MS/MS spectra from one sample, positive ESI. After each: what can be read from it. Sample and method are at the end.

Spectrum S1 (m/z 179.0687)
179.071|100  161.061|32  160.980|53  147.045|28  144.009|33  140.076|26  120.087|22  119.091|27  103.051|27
Tentative composition C10H11O3+. A better scan would help confirm this. Some main peaks are unassigned, so the spectrum may be mixed. tR 187 s.

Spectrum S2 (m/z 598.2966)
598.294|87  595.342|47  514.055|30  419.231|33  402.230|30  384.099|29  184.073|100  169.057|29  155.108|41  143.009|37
Low-mass fragments fit 155.108 C9H15O2+. tR 225 s.

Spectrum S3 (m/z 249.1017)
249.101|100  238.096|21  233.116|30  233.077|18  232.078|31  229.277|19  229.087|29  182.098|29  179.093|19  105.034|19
Unknown. tR 253 s.

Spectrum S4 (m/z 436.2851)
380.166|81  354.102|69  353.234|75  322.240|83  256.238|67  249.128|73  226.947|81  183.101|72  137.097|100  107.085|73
Low-mass fragments fit 137.097 C9H13O+, 107.085 C8H11+. tR 274 s.

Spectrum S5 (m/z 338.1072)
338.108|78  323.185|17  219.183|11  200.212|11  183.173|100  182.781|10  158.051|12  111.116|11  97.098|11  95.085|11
Low-mass fragments fit 111.116 C8H15+. tR 337 s.

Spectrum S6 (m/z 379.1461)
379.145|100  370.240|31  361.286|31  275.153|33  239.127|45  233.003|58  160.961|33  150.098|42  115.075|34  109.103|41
No annotation. tR 339 s.

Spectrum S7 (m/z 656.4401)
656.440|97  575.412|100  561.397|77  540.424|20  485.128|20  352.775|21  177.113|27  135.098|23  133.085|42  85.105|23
Tentative formulas, best first: C35H62NO10+ (52% of fragment height). tR 387 s.

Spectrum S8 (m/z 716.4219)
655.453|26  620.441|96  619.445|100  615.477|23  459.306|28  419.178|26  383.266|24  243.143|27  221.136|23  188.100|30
No annotation. tR 392 s.

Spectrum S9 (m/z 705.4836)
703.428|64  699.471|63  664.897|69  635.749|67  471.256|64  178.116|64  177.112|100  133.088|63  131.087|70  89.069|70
Tentative composition C37H69O12+. This ion alone may not settle the call. Some main peaks are unassigned, so the spectrum may be mixed. tR 396 s.

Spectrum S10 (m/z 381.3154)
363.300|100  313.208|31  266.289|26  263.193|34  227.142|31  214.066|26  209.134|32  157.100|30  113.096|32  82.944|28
Main product ions: 227.142 C16H19O+, 209.134 C16H17+, 113.096 C7H13O+. Tentative composition C27H41O+. Some main peaks are unassigned, so the spectrum may be mixed. tR 396 s.

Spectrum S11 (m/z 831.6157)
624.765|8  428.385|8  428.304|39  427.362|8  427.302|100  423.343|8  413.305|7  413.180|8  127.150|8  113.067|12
Tentative composition C44H88NaO12+. This ion alone may not settle the call. (p = 0.68). tR 406 s.

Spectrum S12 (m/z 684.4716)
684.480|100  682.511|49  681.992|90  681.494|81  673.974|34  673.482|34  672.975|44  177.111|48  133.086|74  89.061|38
Low-mass fragments fit 89.061 C4H9O2+. Commonly read as 89.061 (polyethylene glycol unit), though other structures fit. tR 505 s.

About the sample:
Organism: Homo sapiens
Acquired on: maXis
Treatment: common beauty products applied
Clinical group: healthy
Method: C18 positive ESI, maXis Q-TOF
Material: skin swab, Face
Time: week 5.5
Dataset: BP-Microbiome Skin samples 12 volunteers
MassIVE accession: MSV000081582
